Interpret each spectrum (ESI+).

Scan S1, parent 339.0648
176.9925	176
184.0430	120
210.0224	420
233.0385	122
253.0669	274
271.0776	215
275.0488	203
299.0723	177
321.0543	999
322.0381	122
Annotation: Losses from the precursor: NH3 to 322.0381, H2O to 321.0543, CH2O2 + H2O to 275.0488, C5H7NO3 to 210.0224. Ranked ion formulas (unconfirmed): C8H16N2NaO11+, score 0.29. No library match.

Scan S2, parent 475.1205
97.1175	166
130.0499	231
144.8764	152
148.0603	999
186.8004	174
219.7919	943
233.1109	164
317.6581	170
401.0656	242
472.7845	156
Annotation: Small ions: 148.0603 C5H10NO4+, 130.0499 C5H8NO3+. No confident formula. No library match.

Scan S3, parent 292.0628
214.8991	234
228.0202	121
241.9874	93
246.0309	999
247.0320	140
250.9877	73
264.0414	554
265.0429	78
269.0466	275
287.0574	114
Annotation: Likely iron adduct ion: FeC13H18NO3+.

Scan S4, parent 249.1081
74.0607	525	C3H8NO+
84.0450	393	C4H6NO+
102.0554	516	C4H8NO2+
120.0658	999	C4H10NO3+
130.0500	248	C5H8NO3+
160.9670	188
166.0864	106
186.0764	160	C8H12NO4+ loss of CH5NO2
231.0974	137	C9H15N2O5+ loss of H2O
232.0813	145	C9H14NO6+ loss of NH3
Annotation: [M+H]+ of C9H16N2O6, probably gamma-glutamylthreonine, CC(O)C(NC(=O)CCC(N)C(=O)O)C(=O)O.
Chance of each structure for C9H16N2O6 [M+H]+: gamma-glutamylthreonine, CC(O)C(NC(=O)CCC(N)C(=O)O)C(=O)O: 75%; none of these: 25%

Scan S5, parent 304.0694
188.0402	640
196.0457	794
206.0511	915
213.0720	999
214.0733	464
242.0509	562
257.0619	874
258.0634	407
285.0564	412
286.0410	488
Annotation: No confident formula. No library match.

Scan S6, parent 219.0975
84.0450	405	C4H6NO+
90.0555	999	C3H8NO2+
130.0500	299	C5H8NO3+ loss of C3H7NO2
142.0500	129	C6H8NO3+ loss of C2H7NO2
156.0655	406	C7H10NO3+ loss of CH5NO2
184.0607	94	C8H10NO4+ loss of H2O + NH3
202.0710	574	C8H12NO5+ loss of NH3
217.1067	125
217.1200	106
219.0974	100	C8H15N2O5+ precursor
Annotation: [M+H]+ of C8H14N2O5, probably gamma-glutamyl-beta-alanine, NC(CCC(=O)NCCC(=O)O)C(=O)O. Likely class: Carboxylic acids and derivatives.
Chance of each structure for C8H14N2O5 [M+H]+: gamma-glutamyl-beta-alanine, NC(CCC(=O)NCCC(=O)O)C(=O)O: 78%; CC(NC(=O)CCC(N)C(=O)O)C(=O)O: 4%; none of these: 18%

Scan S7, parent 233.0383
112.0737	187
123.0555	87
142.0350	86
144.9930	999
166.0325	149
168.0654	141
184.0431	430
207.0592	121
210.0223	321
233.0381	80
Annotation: No confident formula. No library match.

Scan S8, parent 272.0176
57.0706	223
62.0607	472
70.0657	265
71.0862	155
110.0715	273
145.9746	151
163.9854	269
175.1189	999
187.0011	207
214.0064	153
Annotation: Small ions: 70.0657 C4H8N+. Often a marker: 70.0657 (proline immonium); isomers are possible. No confident formula. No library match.

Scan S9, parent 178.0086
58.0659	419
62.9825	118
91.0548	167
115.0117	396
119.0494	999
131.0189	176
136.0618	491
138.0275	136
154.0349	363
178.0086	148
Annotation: No confident formula. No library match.

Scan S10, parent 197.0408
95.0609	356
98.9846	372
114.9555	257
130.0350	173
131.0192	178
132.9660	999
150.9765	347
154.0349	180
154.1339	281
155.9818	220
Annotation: Losses from the precursor: HNCO to 154.0349. No confident formula. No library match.

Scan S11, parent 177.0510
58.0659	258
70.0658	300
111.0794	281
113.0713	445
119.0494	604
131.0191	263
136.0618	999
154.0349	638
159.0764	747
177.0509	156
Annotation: No confident formula. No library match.

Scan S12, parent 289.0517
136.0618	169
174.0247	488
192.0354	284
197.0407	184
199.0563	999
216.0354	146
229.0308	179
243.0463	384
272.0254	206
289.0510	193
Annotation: Losses from the precursor: NH3 to 272.0254, CH2O2 to 243.0463, C2H4O2 to 229.0308. Small ions: 136.0618 C5H6N5+. Often a marker: 136.0618 (protonated adenine); isomers are possible. No confident formula. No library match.

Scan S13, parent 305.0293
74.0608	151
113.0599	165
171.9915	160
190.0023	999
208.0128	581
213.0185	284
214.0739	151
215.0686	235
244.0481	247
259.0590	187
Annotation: No confident formula. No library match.

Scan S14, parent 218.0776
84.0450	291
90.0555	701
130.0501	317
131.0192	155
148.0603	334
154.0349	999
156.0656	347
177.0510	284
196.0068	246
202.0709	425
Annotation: Small ions: 156.0656 C7H10NO3+, 148.0603 C5H10NO4+, 130.0501 C5H8NO3+. No confident formula. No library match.

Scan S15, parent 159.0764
70.0658	995	C4H8N+ loss of C2H3NO3
113.0713	999	C5H9N2O+ loss of CH2O2
114.0552	234	C5H8NO2+ loss of CH3NO
115.0868	162	C5H11N2O+ loss of CO2
116.0710	74	C5H10NO2+ loss of HNCO
141.0657	31
159.0764	541	C6H11N2O3+ precursor
Annotation: Ion C6H11N2O3+, likely [M+H]+ of C6H10N2O3; structure open.
Chance of each structure for C6H10N2O3 [M+H]+: NC(CCCN=C=O)C(=O)O (in silico): 9%; 2-oxo-1,3-diazepane-4-carboxylic acid, O=C1NCCCC(C(=O)O)N1: 7%; none of these: 84%

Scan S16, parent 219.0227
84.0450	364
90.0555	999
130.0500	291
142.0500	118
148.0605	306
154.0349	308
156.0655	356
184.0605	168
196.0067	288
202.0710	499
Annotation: No confident formula. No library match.

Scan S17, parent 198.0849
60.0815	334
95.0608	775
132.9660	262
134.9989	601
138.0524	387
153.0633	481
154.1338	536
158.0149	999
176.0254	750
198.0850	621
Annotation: Ion formula C6H13N3NaO3+; adduct and structure open. This ion alone may not settle the call. Much of the strong signal is not assigned to this ion.

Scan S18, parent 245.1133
70.0658	999	C4H8N+
72.0452	60	C3H6NO+
100.0761	87	C5H10NO+
109.0650	58	C7H9O+
114.0917	210	C6H12NO+
136.0757	165	C8H10NO+
146.0634	61
184.0905	185
202.0895	129
245.1140	112	C10H17N2O5+ precursor
Annotation: Ion formula probably C10H17N2O5+. Likely class: Carboxylic acids and derivatives.
Chance of each structure for C10H16N2O5 [M+H]+: Prolylglutamic acid, O=C(O)CCC(NC(=O)C1CCCN1)C(=O)O: 40%; none of these: 60%

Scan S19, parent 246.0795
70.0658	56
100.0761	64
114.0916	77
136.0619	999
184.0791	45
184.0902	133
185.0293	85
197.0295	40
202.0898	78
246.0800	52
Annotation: Small ions: 136.0619 C5H6N5+, 114.0916 C6H12NO+, 100.0761 C5H10NO+. Often a marker: 136.0619 (protonated adenine); isomers are possible. No confident formula. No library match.

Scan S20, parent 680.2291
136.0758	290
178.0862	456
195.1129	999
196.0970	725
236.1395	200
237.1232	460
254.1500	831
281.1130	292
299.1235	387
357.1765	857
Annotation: Small ions: 136.0758 C8H10NO+. Often a marker: 136.0758 (tyrosine immonium); isomers are possible. Ranked ion formulas (unconfirmed): C30H38N3O15+, score 0.32. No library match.

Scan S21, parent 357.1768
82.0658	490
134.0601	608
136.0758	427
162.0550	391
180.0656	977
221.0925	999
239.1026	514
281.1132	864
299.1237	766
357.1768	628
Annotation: Small ions: 136.0758 C8H10NO+. Often a marker: 136.0758 (tyrosine immonium); isomers are possible. Ranked ion formulas (unconfirmed): C15H25N4O6+, score 0.46. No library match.

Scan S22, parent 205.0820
76.0400	801	C2H6NO2+
84.0450	941	C4H6NO+
130.0498	999	C5H8NO3+ loss of C2H5NO2
134.0449	407	C4H8NO4+ loss of C3H5NO
141.0508	339	C2H9N2O5+ loss of C5H4
142.0348	737
142.0499	445	C6H8NO3+ loss of CH5NO2
160.0455	193
165.0510	465	C4H9N2O5+ loss of C3H4
188.0555	487	C7H10NO5+ loss of NH3
Annotation: [M+H]+ of C7H12N2O5; best candidate, uncertain: Glutamylglycine, NC(CCC(=O)NCC(=O)O)C(=O)O. Likely class: Carboxylic acids and derivatives.
Chance of each structure for C7H12N2O5 [M+H]+: Glutamylglycine, NC(CCC(=O)NCC(=O)O)C(=O)O: 68%; none of these: 32%

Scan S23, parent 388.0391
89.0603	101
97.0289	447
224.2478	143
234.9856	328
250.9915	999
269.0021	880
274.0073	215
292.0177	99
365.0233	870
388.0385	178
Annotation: Small ions: 97.0289 C5H5O2+. No confident formula. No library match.

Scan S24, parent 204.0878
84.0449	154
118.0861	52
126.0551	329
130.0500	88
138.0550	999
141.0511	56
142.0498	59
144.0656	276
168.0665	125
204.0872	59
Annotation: Losses from the precursor: 2 H2O to 168.0665. Small ions: 144.0656 C6H10NO3+, 142.0498 C6H8NO3+, 138.0550 C7H8NO2+, 130.0500 C5H8NO3+, 126.0551 C6H8NO2+, 118.0861 C5H12NO2+, 84.0449 C4H6NO+. Often a marker: 84.0449 (glutamate or glutamine fragment); isomers are possible. No confident formula. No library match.

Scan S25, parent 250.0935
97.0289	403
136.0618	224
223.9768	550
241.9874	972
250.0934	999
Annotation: Ion formula probably C10H12N5O3+.

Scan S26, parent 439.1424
89.0602	54	C4H9O2+
133.0863	18	C6H13O3+
175.0449	36
187.0452	18	C4H11O8+
201.0612	52	C5H13O8+
211.0453	35	C6H11O8+
217.0558	62	C5H13O9+
277.0897	336	C9H18NaO8+
295.0874	44
439.1422	999	C15H28NaO13+ precursor
Annotation: Ion formula probably C15H28NaO13+.

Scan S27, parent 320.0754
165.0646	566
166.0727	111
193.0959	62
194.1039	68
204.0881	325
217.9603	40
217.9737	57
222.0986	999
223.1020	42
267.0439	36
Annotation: Losses from the precursor: H3PO4 to 222.0986. Small ions: 166.0727 C6H8N5O+. Ranked ion formulas (unconfirmed): C10H15ClN5O5+, score 0.15. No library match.

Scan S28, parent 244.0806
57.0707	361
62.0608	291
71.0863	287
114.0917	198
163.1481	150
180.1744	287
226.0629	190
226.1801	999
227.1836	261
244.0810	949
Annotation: Small ions: 114.0917 C6H12NO+. No confident formula. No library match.

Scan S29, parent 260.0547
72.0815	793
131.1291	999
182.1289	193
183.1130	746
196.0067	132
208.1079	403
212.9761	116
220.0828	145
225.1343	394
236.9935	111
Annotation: No confident formula. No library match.

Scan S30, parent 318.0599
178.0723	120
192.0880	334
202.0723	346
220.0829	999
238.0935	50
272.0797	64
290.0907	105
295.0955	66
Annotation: Losses from the precursor: H3PO4 to 220.0829. No confident formula. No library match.

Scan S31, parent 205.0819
84.0449	257	C4H6NO+
102.0554	226	C4H8NO2+
130.0500	999	C5H8NO3+ loss of C2H5NO2
141.0509	299	C2H9N2O5+ loss of C5H4
142.0350	275
148.0604	827	C5H10NO4+ loss of C2H3NO
149.0238	74
159.0613	96
165.0509	120	C4H9N2O5+ loss of C3H4
170.0448	549	C7H8NO4+ loss of H2O + NH3
Annotation: Likely glycyl-glutamate, NCC(=O)NC(CCC(=O)O)C(=O)O or a close isomer (C7H12N2O5, [M+H]+).
Chance of each structure for C7H12N2O5 [M+H]+: glycyl-glutamate, NCC(=O)NC(CCC(=O)O)C(=O)O: 72%; none of these: 28%

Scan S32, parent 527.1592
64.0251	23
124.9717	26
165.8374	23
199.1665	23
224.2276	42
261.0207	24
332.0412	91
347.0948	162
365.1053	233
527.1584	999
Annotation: Ranked ion formulas (unconfirmed): C25H27N4O7S+, score 0.08. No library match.

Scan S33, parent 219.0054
65.0393	187	C5H5+
83.0496	100	C5H7O+
93.0340	999	C6H5O+
98.9846	85	H4O4P+
121.0287	950	C7H5O2+ loss of H3PO4
139.0390	315	C7H7O3+ loss of HPO3
178.9627	406
191.0107	226	C6H8O5P+ loss of CO
196.9734	539
219.0053	120	C7H8O6P+ precursor
Annotation: Ion formula probably C7H8O6P+.

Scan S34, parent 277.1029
84.0450	854	C4H6NO+
102.0554	493	C4H8NO2+
130.0500	999	C5H8NO3+
148.0605	770	C5H10NO4+
179.9813	219
214.0708	165	C9H12NO5+ loss of CH5NO2
215.0708	127
215.0839	380
234.1850	455
235.1893	143
Annotation: [M+H]+ of C10H16N2O7, probably .gamma.-Glutamyl-L-glutamic Acid, NC(CCC(=O)NC(CCC(=O)O)C(=O)O)C(=O)O.
Chance of each structure for C10H16N2O7 [M+H]+: .gamma.-Glutamyl-L-glutamic Acid, NC(CCC(=O)NC(CCC(=O)O)C(=O)O)C(=O)O: 79%; Glu-glu, NC(CCC(=O)O)C(=O)NC(CCC(=O)O)C(=O)O: 5%; none of these: 16%
